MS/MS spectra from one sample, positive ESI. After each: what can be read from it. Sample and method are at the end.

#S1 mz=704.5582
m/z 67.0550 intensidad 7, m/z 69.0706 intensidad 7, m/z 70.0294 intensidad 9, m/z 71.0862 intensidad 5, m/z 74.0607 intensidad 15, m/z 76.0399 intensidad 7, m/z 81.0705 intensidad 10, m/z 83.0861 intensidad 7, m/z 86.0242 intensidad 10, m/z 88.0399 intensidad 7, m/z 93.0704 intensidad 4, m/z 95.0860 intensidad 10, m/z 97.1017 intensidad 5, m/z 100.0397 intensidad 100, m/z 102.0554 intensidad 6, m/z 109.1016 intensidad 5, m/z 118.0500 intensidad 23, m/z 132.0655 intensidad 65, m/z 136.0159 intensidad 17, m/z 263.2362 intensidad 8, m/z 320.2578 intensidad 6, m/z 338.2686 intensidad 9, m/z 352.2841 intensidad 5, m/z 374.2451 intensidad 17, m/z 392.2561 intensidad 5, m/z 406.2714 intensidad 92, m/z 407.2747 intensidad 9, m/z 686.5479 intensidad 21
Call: Tentative formulas, best first: C41H74N3O6+ (score 0.34, explains 93%). Fragments with one fitting formula: 132.0655 C5H10NO3+, 118.0500 C4H8NO3+, 102.0554 C4H8NO2+, 100.0397 C4H6NO2+, 95.0860 C7H11+, 88.0399 C3H6NO2+, 86.0242 C3H4NO2+, 83.0861 C6H11+, 81.0705 C6H9+, 76.0399 C2H6NO2+, 74.0607 C3H8NO+, 71.0862 C5H11+, 70.0294 C3H4NO+, 69.0706 C5H9+, 67.0550 C5H7+. Eluted at 16.4 min.

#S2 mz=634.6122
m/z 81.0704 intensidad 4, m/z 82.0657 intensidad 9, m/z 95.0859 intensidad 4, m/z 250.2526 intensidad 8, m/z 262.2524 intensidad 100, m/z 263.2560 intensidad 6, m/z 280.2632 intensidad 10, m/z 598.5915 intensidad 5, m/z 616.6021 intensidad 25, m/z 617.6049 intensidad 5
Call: Composition C41H80NO3+; not identified further. Eluted at 16.4 min.

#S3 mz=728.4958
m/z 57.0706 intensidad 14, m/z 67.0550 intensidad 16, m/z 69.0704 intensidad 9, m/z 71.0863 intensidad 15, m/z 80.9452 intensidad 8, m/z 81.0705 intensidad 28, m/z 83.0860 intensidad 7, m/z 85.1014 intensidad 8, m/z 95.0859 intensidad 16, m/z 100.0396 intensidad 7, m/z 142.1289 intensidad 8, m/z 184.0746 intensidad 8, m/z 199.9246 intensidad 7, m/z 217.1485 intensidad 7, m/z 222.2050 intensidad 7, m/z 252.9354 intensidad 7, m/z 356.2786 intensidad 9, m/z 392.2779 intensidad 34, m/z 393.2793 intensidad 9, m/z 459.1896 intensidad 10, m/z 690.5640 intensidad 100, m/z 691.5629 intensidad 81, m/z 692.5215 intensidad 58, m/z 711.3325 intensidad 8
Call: Neutral losses: HCl to 692.5215. Fragments with one fitting formula: 100.0396 C4H6NO2+, 95.0859 C7H11+, 85.1014 C6H13+, 83.0860 C6H11+, 81.0705 C6H9+, 71.0863 C5H11+, 69.0704 C5H9+, 67.0550 C5H7+, 57.0706 C4H9+. Eluted at 16.4 min.

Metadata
Source: Homo sapiens
Instrument: Q-Exactive MS
Study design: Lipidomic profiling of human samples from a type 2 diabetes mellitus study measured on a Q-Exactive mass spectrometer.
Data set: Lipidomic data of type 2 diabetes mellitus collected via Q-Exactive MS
